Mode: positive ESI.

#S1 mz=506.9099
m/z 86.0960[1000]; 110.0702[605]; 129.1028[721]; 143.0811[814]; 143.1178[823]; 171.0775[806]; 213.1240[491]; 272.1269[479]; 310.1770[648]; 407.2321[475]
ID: Fragments with one fitting formula: 143.0811 C6H11N2O2+, 129.1028 C6H13N2O+, 110.0702 C5H8N3+, 86.0960 C5H12N+. Often a marker: 110.0702 (histidine immonium), 86.0960 (leucine or isoleucine immonium); isomers are possible. tR 139 s.

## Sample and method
MS platform: maXis
Study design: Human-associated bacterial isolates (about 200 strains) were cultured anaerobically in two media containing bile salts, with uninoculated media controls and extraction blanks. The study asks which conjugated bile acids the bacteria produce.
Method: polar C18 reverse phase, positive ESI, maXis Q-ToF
Extract: methanol
Run type: medium control
Time: 72 h anaerobic incubation
Dataset: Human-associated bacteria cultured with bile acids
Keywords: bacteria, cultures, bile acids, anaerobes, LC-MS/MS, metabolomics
